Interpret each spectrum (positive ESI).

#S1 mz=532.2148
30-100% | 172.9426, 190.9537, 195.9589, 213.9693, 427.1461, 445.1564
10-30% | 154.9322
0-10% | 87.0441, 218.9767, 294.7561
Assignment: Low-mass fragments fit 87.0441 C4H7O2+. RT = 304 s

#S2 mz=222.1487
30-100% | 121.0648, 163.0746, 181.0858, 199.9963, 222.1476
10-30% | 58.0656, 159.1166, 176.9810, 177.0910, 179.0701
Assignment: The ion is C13H20NO2+. RT = 277 s

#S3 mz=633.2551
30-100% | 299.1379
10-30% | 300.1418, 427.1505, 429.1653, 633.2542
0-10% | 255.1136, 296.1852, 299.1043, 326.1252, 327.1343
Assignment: Best ion formula, uncertain: C33H37N4O9+. The call may need more than this one scan. RT = 358 s.
Peak assignments: m/z 633.2542 precursor; m/z 429.1653 C22H25N2O7+; m/z 427.1505 C22H23N2O7+; m/z 327.1343 C18H19N2O4+; m/z 299.1379 C17H19N2O3+; m/z 255.1136 C15H15N2O2+

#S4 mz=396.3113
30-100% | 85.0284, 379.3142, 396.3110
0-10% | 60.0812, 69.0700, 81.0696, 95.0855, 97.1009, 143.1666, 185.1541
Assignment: Probably CAR 16:2, C23H42NO4, as [M]+. RT = 391 s.
Peak assignments: m/z 396.3110 precursor; m/z 85.0284 C4H5O2+; m/z 60.0812 C3H10N+

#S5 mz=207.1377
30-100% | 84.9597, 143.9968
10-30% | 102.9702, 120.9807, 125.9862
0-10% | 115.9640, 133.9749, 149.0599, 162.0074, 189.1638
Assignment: Best ion formula, uncertain: C13H19O2+. The call may need more than this one scan. Some main peaks are unassigned, so the spectrum may be mixed. RT = 328 s

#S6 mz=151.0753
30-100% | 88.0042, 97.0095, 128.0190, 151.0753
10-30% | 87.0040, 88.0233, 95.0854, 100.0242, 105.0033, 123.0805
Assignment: Best ion formula, uncertain: C9H11O2+. Some main peaks are unassigned, so the spectrum may be mixed. RT = 309 s

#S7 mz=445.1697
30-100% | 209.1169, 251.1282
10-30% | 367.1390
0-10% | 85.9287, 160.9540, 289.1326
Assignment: Best ion formula, uncertain: C20H29O11+. RT = 331 s.
Peak assignments: m/z 367.1390 C18H23O8+ (C2H6O3 lost); m/z 251.1282 C14H19O4+ (C6H10O7 lost); m/z 209.1169 C12H17O3+

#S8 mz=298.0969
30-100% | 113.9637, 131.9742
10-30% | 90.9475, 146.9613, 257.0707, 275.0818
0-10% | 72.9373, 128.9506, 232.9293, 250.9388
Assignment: No confident match or formula. RT = 331 s

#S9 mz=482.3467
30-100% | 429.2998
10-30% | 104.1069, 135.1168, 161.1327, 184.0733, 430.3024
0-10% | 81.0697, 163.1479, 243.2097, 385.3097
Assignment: Best ion formula, uncertain: C27H48NO6+. RT = 398 s.
Peak assignments: m/z 429.2998 C27H41O4+ (2 H2O + NH3 lost); m/z 385.3097 C26H41O2+ (CH7NO4 lost); m/z 243.2097 C18H27+; m/z 184.0733 C9H12O4+•; m/z 163.1479 C12H19+; m/z 161.1327 C12H17+; m/z 135.1168 C10H15+; m/z 81.0697 C6H9+

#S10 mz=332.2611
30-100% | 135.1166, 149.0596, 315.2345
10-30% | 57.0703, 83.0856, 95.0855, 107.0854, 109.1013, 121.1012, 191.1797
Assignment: Candidate ion formulas, none certain: C18H38NO2S+ 0.52. The first would be C18H37NO2S as [M+H]+. Assuming C18H38NO2S+: main product ions: 315.2345 C18H35O2S+, 135.1166 C10H15+, 121.1012 C9H13+, 109.1013 C8H13+, 107.0854 C8H11+, 95.0855 C7H11+, 83.0856 C6H11+, 57.0703 C4H9+. Mass differences fit NH3 to 315.2345. RT = 401 s

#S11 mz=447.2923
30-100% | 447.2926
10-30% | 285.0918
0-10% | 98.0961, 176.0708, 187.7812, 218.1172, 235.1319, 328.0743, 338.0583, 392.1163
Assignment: The ion is C21H44NaO8+. This ion alone may not settle the call. RT = 312 s

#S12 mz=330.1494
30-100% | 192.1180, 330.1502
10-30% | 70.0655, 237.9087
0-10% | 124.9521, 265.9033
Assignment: Likely Paroxetine, Fc1ccc(C2CCNCC2COc2ccc3c(c2)OCO3)cc1 (C19H20FNO3, [M+H]+). RT = 298 s.
Structure candidates for C19H20FNO3 [M+H]+, most likely first: Paroxetine, Fc1ccc(C2CCNCC2COc2ccc3c(c2)OCO3)cc1, p=0.80; CN1CCC(c2ccc(F)cc2)C(Oc2ccc3c(c2)OCO3)C1, p=0.03; other, p=0.17
Peak assignments: m/z 330.1502 precursor; m/z 192.1180 C12H15FN+ (C7H6O3 lost); m/z 70.0655 C4H8N+

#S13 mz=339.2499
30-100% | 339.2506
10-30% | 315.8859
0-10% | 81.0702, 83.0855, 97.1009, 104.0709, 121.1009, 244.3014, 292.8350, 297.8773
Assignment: Low-mass fragments fit 121.1009 C9H13+, 104.0709 C4H10NO2+, 97.1009 C7H13+, 83.0855 C6H11+, 81.0702 C6H9+. RT = 405 s

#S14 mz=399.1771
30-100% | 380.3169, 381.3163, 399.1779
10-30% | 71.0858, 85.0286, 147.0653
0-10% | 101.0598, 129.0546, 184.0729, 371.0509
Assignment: Low-mass fragments fit 147.0653 C6H11O4+, 129.0546 C6H9O3+, 101.0598 C5H9O2+, 85.0286 C4H5O2+, 71.0858 C5H11+. RT = 404 s

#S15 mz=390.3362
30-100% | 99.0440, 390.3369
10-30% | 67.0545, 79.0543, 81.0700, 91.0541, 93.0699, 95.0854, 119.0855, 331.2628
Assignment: Tentatively the lipid FA 20:4 ester of choline (C25H44NO2, [M]+). RT = 429 s.
Peak assignments: m/z 390.3369 precursor; m/z 331.2628 C22H35O2+ (C3H9N lost); m/z 119.0855 C9H11+; m/z 99.0440 C5H7O2+; m/z 95.0854 C7H11+; m/z 93.0699 C7H9+; m/z 91.0541 C7H7+; m/z 81.0700 C6H9+; m/z 79.0543 C6H7+; m/z 67.0545 C5H7+

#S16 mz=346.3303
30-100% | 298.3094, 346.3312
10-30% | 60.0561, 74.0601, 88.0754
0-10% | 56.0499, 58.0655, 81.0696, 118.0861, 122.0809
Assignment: Tentatively N,N-bis(2-hydroxyethyl)hexadecan-1-amine oxide, CCCCCCCCCCCCCCCC[N+]([O-])(CCO)CCO or a related isomer (C20H43NO3, [M+H]+). RT = 417 s.
Structure candidates for C20H43NO3 [M+H]+, most likely first: N,N-bis(2-hydroxyethyl)hexadecan-1-amine oxide, CCCCCCCCCCCCCCCC[N+]([O-])(CCO)CCO, p=0.35; other, p=0.65
Peak assignments: m/z 346.3312 precursor; m/z 298.3094 C19H40NO+ (CH4O2 lost); m/z 122.0809 C4H12NO3+; m/z 118.0861 C5H12NO2+; m/z 88.0754 C4H10NO+; m/z 81.0696 C6H9+; m/z 74.0601 C3H8NO+; m/z 58.0655 C3H8N+; m/z 56.0499 C3H6N+

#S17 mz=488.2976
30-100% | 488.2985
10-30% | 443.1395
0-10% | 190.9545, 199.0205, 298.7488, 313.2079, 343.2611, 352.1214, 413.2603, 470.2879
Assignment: Best ion formula, uncertain: C26H43NNaO6+. RT = 329 s

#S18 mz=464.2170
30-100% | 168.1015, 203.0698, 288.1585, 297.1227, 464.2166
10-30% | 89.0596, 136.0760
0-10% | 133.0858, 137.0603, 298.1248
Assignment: Candidate ion formulas, none certain: C26H30N3O5+ 0.72. The first would be C26H29N3O5 as [M+H]+. Assuming C26H30N3O5+: main product ions: 297.1227 C17H17N2O3+, 288.1585 C17H22NO3+, 203.0698 C12H11O3+, 168.1015 C9H14NO2+, 137.0603 C8H9O2+, 136.0760 C8H10NO+. RT = 293 s

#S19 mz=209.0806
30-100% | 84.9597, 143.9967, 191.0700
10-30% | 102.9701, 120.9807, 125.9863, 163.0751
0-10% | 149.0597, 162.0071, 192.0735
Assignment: The ion is C11H13O4+. This scan alone may not settle the call. Some main peaks are unassigned, so the spectrum may be mixed. RT = 265 s

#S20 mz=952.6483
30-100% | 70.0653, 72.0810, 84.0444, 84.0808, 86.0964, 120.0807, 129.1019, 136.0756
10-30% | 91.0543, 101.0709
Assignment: Low-mass fragments fit 136.0756 C8H10NO+, 120.0807 C8H10N+, 101.0709 C4H9N2O+, 91.0543 C7H7+, 86.0964 C5H12N+, 84.0808 C5H10N+, 84.0444 C4H6NO+, 72.0810 C4H10N+, 70.0653 C4H8N+. RT = 392 s

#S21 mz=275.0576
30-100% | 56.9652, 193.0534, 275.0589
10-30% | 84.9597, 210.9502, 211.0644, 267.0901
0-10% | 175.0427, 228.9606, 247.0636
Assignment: Probably not a sample metabolite as such: calcium adduct ion, CaC13H15O4+. RT = 284 s

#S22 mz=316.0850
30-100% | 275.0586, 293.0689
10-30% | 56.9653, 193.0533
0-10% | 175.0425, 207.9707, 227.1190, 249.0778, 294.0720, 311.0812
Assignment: Probably not a sample metabolite as such: calcium adduct ion, CaC15H18NO4+. RT = 285 s

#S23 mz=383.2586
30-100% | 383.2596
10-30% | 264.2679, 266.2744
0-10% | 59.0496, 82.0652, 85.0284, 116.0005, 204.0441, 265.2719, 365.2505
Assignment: Low-mass fragments fit 85.0284 C4H5O2+, 82.0652 C5H8N+, 59.0496 C3H7O+. RT = 393 s

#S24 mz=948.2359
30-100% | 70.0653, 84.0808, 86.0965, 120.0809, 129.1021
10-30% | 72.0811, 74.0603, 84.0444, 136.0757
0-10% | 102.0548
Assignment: Low-mass fragments fit 136.0757 C8H10NO+, 129.1021 C6H13N2O+, 120.0809 C8H10N+, 102.0548 C4H8NO2+, 86.0965 C5H12N+, 84.0808 C5H10N+, 84.0444 C4H6NO+, 74.0603 C3H8NO+, 72.0811 C4H10N+, 70.0653 C4H8N+. RT = 378 s

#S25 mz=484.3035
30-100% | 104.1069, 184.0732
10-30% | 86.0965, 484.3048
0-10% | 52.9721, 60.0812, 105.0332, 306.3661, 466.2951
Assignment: Tentatively the lipid LPC 14:0;O (C22H46NO8P, [M+H]+). RT = 314 s.
Peak assignments: m/z 484.3048 precursor; m/z 184.0732 C5H15NO4P+; m/z 104.1069 C5H14NO+; m/z 86.0965 C5H12N+; m/z 60.0812 C3H10N+

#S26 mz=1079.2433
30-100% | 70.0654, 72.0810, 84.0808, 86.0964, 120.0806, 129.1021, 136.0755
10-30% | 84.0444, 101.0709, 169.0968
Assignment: Low-mass fragments fit 136.0755 C8H10NO+, 129.1021 C6H13N2O+, 120.0806 C8H10N+, 101.0709 C4H9N2O+, 86.0964 C5H12N+, 84.0808 C5H10N+, 84.0444 C4H6NO+, 72.0810 C4H10N+, 70.0654 C4H8N+. RT = 403 s

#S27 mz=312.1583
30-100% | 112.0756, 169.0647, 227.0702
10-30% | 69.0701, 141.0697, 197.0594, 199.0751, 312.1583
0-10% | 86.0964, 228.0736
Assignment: Likely Piperettine, O=C(C=CC=CC=Cc1ccc2c(c1)OCO2)N1CCCCC1 (C19H21NO3, [M+H]+). RT = 402 s.
Structure candidates for C19H21NO3 [M+H]+, most likely first: Piperettine, O=C(C=CC=CC=Cc1ccc2c(c1)OCO2)N1CCCCC1, p=0.72; other, p=0.28
Peak assignments: m/z 312.1583 precursor; m/z 227.0702 C14H11O3+ (C5H11N lost); m/z 199.0751 C13H11O2+ (C6H11NO lost); m/z 197.0594 C13H9O2+ (C6H13NO lost); m/z 169.0647 C12H9O+ (C7H13NO2 lost); m/z 141.0697 C11H9+ (C8H13NO3 lost); m/z 112.0756 C6H10NO+; m/z 86.0964 C5H12N+; m/z 69.0701 C5H9+

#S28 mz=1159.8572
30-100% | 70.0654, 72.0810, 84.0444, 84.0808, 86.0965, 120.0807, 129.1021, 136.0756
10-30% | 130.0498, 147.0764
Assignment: Low-mass fragments fit 147.0764 C5H11N2O3+, 136.0756 C8H10NO+, 130.0498 C5H8NO3+, 129.1021 C6H13N2O+, 120.0807 C8H10N+, 86.0965 C5H12N+, 84.0808 C5H10N+, 84.0444 C4H6NO+, 72.0810 C4H10N+, 70.0654 C4H8N+. RT = 411 s

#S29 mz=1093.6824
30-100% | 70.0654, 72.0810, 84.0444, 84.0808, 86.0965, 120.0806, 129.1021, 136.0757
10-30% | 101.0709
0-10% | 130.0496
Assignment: Low-mass fragments fit 136.0757 C8H10NO+, 130.0496 C5H8NO3+, 129.1021 C6H13N2O+, 120.0806 C8H10N+, 101.0709 C4H9N2O+, 86.0965 C5H12N+, 84.0808 C5H10N+, 84.0444 C4H6NO+, 72.0810 C4H10N+, 70.0654 C4H8N+. RT = 398 s

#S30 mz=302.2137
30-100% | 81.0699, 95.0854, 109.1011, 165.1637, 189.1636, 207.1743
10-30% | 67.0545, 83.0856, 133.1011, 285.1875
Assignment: Best ion formula, uncertain: C16H32NO2S+. This scan alone may not settle the call. RT = 354 s.
Peak assignments: m/z 285.1875 C16H29O2S+ (NH3 lost); m/z 207.1743 C14H23O+ (C2H9NOS lost); m/z 189.1636 C14H21+ (C2H11NO2S lost); m/z 165.1637 C12H21+ (C4H11NO2S lost); m/z 133.1011 C10H13+ (C6H19NO2S lost); m/z 109.1011 C8H13+ (C8H19NO2S lost); m/z 95.0854 C7H11+; m/z 83.0856 C6H11+; m/z 81.0699 C6H9+; m/z 67.0545 C5H7+

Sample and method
Sample origin: Homo sapiens
Mass spectrometer: Q Exactive
Extract: 80% ethanol
Material: serum (NIST SRM 1950)
Method: Kinetex 1.3 um C18
Dose: dilution factor 1
Study: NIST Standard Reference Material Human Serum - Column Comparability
Tags: GNPS, NIST, Serum, Chromatography
